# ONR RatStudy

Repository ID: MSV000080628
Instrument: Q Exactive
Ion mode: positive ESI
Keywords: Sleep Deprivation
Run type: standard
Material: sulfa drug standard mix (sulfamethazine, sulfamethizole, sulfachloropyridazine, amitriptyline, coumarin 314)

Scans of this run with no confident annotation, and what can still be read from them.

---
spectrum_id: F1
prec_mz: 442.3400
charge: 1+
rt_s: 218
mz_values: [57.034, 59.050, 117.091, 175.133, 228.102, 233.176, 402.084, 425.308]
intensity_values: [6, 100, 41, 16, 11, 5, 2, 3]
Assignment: [M+NH4]+ of C21H44O8, probably PPG (7), CC(O)COC(C)COC(C)COC(C)COC(C)COC(C)COC(C)CO. Likely class: Organooxygen compounds.
Fragment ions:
- 57.034 = C3H5O+
- 59.050 = C3H7O+
- 117.091 = C6H13O2+
- 175.133 = C9H19O3+
- 233.176 = C12H25O4+
Possible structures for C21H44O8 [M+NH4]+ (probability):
- PPG (7), CC(O)COC(C)COC(C)COC(C)COC(C)COC(C)COC(C)CO 85%
- CC(O)COCC(C)OCC(C)OCC(C)OCC(C)OCC(C)OCC(C)O 3%
- not listed 12%

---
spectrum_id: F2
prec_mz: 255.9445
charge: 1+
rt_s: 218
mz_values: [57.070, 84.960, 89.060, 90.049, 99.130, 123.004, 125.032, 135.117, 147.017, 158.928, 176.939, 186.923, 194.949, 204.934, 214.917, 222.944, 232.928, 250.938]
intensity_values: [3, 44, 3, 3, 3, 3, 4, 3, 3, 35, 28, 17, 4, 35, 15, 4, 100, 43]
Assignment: Reads as inorganic or metal-containing ion.

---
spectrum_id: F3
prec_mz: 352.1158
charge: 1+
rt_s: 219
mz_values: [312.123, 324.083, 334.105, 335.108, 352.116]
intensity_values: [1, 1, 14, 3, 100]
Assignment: Ion C18H19NNaO5+, likely [M+Na]+ of C18H19NO5; structure open.
Fragment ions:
- 324.083 = C16H15NNaO5+ (C2H4 lost)
- 334.105 = C18H17NNaO4+ (H2O lost)
- 352.116 = C18H19NNaO5+ precursor

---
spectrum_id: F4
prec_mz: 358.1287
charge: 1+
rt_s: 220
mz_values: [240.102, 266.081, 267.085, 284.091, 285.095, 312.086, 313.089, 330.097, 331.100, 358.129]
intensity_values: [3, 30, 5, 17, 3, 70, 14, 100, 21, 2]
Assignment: Ion C19H20NO6+, likely [M+H]+ of C19H19NO6; structure open.
Fragment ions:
- 266.081 = C16H12NO3+ (C3H8O3 lost)
- 284.091 = C16H14NO4+ (C3H6O2 lost)
- 312.086 = C17H14NO5+ (C2H6O lost)
- 330.097 = C17H16NO6+ (C2H4 lost)
- 358.129 = C19H20NO6+ precursor
Possible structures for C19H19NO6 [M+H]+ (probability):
- CCOC(=O)c1cn2c(cc1=O)-c1cc3c(cc1CC2)OCC(O)CO3 10%
- not listed 90%

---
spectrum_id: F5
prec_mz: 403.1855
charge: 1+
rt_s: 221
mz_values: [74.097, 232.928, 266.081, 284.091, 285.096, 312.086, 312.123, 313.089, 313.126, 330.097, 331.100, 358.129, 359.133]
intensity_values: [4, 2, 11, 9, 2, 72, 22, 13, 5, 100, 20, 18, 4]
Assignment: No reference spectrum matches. Formula: undetermined. Mass differences fit C2H7N to 358.129, C3H9NO2 to 312.123.

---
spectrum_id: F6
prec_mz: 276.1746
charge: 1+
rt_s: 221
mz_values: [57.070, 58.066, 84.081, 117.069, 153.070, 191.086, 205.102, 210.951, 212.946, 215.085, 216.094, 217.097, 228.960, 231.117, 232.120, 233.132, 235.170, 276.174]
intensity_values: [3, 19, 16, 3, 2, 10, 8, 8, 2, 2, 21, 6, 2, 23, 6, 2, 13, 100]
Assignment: [M+H]+ of C20H21N, probably cyclobenzaprine, CN(C)CCC=C1c2ccccc2C=Cc2ccccc21. Likely class: Dibenzocycloheptenes.
Fragment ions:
- 57.070 = C4H9+
- 58.066 = C3H8N+ dimethyliminium
- 84.081 = C5H10N+
- 117.069 = C9H9+
- 153.070 = C12H9+
- 191.086 = C15H11+ (C5H11N lost)
- 205.102 = C16H13+ (*C=C1c2ccccc2C=Cc2ccccc21)
- 231.117 = C18H15+ (C2H7N lost)
- 233.132 = C18H17+ (C2H5N lost)
- 276.174 = C20H22N+ precursor
Possible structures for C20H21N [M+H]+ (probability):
- cyclobenzaprine, CN(C)CCC=C1c2ccccc2C=Cc2ccccc21 72%
- not listed 28%

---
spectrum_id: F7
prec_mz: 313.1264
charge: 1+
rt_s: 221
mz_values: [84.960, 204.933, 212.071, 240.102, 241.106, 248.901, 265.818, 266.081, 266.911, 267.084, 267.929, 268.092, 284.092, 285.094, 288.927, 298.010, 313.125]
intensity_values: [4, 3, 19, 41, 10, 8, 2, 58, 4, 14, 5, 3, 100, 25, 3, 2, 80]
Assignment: Ion C18H18NO4+, likely [M+H]+ of C18H17NO4; structure open. What was isolated is the M+1 isotope of that ion.

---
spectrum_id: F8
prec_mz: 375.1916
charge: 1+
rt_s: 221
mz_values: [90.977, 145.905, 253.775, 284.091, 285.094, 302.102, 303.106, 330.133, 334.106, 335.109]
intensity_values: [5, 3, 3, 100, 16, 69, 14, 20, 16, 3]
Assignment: Best ion formula, uncertain: C20H27N2O5+. Some main peaks are unassigned, so the spectrum may be mixed.

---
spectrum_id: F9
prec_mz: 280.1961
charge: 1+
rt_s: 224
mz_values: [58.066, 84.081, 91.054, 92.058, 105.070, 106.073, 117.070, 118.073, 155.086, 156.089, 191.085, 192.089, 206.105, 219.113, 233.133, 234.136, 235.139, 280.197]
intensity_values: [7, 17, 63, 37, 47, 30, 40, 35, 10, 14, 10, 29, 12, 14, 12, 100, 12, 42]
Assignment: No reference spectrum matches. Formula: undetermined. Fragments with one fitting formula: 58.066 C3H8N+.

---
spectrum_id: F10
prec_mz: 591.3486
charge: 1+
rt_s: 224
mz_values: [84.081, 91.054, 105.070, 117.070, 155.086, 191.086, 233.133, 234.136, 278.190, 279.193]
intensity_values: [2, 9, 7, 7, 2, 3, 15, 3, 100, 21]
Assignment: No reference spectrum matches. Formula: undetermined. Fragments with one fitting formula: 105.070 C8H9+, 91.054 C7H7+.

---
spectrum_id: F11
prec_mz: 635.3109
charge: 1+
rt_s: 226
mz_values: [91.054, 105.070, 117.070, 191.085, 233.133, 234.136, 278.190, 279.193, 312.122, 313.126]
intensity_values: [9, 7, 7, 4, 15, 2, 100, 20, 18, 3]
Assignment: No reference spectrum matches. Formula: undetermined. Fragments with one fitting formula: 105.070 C8H9+, 91.054 C7H7+.

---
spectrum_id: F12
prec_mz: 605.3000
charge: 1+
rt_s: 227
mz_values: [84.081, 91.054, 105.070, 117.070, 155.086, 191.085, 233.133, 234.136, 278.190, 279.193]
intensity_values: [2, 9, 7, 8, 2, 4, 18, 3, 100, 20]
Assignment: Best ion formula, uncertain: C33H41N4O7+. A better scan would help confirm this.
Fragment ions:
- 91.054 = C7H7+
- 105.070 = C8H9+
- 117.070 = C9H9+
- 233.133 = C18H17+
- 278.190 = C20H24N+

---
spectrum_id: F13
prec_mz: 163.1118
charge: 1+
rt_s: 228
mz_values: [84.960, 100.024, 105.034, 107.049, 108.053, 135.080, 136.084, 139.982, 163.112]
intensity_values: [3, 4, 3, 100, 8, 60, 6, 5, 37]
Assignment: Ion C11H15O+, likely [M+H]+ of C11H14O; structure open.
Fragment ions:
- 107.049 = C7H7O+ (C4H8 lost)
- 135.080 = C9H11O+ (C2H4 lost)
- 163.112 = C11H15O+ precursor

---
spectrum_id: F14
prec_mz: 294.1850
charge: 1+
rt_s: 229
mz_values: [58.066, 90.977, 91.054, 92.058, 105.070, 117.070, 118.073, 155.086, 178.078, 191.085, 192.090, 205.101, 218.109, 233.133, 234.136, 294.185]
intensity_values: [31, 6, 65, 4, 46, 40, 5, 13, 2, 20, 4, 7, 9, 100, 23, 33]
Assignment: [M+H]+ of C20H23NO, probably Amitriptylinoxide, C[N+](C)([O-])CCC=C1c2ccccc2CCc2ccccc21. Likely class: Dibenzocycloheptenes.
Fragment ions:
- 58.066 = C3H8N+ dimethyliminium
- 91.054 = C7H7+ benzyl/tropylium
- 105.070 = C8H9+
- 117.070 = C9H9+
- 155.086 = C12H11+
- 191.085 = C15H11+
- 205.101 = C16H13+ (*C=C1c2ccccc2CCc2ccccc21)
- 233.133 = C18H17+ (*CCC=C1c2ccccc2CCc2ccccc21)
- 294.185 = C20H24NO+ precursor
Possible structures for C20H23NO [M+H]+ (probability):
- Amitriptylinoxide, C[N+](C)([O-])CCC=C1c2ccccc2CCc2ccccc21 83%
- not listed 17%

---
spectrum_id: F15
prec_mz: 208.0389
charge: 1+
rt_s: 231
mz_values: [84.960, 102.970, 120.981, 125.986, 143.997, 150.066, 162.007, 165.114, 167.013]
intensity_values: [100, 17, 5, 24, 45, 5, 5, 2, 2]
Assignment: Probably not a sample metabolite as such: calcium adduct ion, CaC7H10N3O2+.

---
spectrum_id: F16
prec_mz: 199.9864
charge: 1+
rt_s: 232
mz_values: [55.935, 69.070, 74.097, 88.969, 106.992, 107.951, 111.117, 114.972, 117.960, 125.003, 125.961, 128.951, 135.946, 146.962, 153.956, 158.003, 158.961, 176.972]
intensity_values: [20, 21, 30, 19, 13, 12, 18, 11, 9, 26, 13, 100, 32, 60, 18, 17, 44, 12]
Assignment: Reads as inorganic or metal-containing ion.

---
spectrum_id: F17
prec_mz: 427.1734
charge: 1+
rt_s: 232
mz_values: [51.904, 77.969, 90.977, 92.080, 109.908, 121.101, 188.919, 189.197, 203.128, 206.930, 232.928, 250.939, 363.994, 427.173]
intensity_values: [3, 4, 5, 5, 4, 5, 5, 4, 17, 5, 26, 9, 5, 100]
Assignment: The ion is C22H28NaO7+. This ion alone may not settle the call.

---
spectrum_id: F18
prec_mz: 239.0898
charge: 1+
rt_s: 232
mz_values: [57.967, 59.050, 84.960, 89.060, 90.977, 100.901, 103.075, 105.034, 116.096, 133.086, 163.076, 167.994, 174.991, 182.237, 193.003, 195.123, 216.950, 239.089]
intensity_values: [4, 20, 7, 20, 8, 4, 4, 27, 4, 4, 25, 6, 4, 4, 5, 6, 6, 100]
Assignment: Tentatively Lactone G (AA-DEG), O=C1CCCCC(=O)OCCOCCO1 (C10H16O5, [M+Na]+). This ion alone may not settle the call.
Fragment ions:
- 59.050 = C3H7O+
- 89.060 = C4H9O2+
- 103.075 = C5H11O2+
- 105.034 = C7H5O+
- 133.086 = C6H13O3+
- 163.076 = C10H11O2+ (H5NaO3 lost)
- 239.089 = C10H16NaO5+ precursor

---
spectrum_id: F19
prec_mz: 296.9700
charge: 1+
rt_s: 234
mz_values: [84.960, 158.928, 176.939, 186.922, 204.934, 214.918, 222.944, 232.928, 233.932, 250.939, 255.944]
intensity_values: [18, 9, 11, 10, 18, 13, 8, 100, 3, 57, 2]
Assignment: Reads as inorganic or metal-containing ion.

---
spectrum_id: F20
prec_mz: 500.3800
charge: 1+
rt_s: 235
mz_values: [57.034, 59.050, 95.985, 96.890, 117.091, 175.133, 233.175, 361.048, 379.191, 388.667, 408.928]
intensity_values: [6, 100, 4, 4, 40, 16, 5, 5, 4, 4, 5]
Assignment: [M+NH4]+ of C24H50O9, probably PPG (8), CC(O)COC(C)COC(C)COC(C)COC(C)COC(C)COC(C)COC(C)CO. Likely class: Organooxygen compounds.
Fragment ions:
- 57.034 = C3H5O+
- 59.050 = C3H7O+
- 117.091 = C6H13O2+
- 175.133 = C9H19O3+
- 233.175 = C12H25O4+
Possible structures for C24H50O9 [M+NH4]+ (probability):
- PPG (8), CC(O)COC(C)COC(C)COC(C)COC(C)COC(C)COC(C)COC(C)CO 71%
- CC(O)COC(C)COC(C)COC(C)COCC(C)OCC(C)OCC(C)OCC(C)O 6%
- not listed 23%

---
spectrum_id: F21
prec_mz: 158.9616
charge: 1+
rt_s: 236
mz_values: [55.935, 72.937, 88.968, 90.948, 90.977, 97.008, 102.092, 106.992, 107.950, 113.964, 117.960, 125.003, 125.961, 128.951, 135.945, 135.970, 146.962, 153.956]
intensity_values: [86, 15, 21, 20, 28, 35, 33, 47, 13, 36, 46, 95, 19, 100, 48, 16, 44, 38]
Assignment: Reads as inorganic or metal-containing ion.

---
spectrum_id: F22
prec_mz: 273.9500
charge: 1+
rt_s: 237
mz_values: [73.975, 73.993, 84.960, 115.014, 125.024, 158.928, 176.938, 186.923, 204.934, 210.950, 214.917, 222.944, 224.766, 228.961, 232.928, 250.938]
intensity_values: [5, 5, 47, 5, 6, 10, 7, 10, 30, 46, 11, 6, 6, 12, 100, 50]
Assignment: Reads as inorganic or metal-containing ion.

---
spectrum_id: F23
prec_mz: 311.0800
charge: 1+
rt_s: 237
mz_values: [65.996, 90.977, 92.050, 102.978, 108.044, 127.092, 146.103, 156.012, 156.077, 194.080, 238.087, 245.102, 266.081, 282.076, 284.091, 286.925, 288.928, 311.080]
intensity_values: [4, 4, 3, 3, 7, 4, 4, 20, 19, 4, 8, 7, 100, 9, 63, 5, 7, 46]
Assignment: Tentatively Sulfadimethoxine, COc1cc(NS(=O)(=O)c2ccc(N)cc2)nc(OC)n1 (C12H14N4O4S, [M+H]+).
Fragment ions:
- 108.044 = C6H6NO+
- 156.012 = C6H6NO2S+
- 156.077 = C6H10N3O2+
- 194.080 = C10H12NO3+
- 245.102 = C12H13N4O2+ (H2O2S lost)
- 311.080 = C12H15N4O4S+ precursor
Possible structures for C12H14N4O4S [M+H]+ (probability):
- Sulfadimethoxine, COc1cc(NS(=O)(=O)c2ccc(N)cc2)nc(OC)n1 54%
- sulphamoprine, COc1cc(OC)nc(NS(=O)(=O)c2ccc(N)cc2)n1 21%
- Sulfadoxine, COc1ncnc(NS(=O)(=O)c2ccc(N)cc2)c1OC 10%
- not listed 15%

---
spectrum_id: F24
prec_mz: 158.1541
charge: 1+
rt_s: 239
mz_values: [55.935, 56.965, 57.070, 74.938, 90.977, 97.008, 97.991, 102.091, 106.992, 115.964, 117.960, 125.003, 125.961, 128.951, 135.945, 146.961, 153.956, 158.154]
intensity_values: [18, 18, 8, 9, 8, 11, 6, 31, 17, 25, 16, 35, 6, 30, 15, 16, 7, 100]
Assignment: Ion C9H20NO+, likely [M+H]+ of C9H19NO; structure open. Some main peaks are unassigned, so the spectrum may be mixed.

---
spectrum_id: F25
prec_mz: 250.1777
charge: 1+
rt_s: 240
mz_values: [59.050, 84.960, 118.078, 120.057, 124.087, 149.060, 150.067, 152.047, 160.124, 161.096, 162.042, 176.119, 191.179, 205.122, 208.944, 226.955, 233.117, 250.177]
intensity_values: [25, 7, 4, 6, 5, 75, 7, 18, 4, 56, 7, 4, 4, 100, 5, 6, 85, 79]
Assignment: The ion is C13H25NNaO2+. This ion alone may not settle the call. Some main peaks are unassigned, so the spectrum may be mixed.
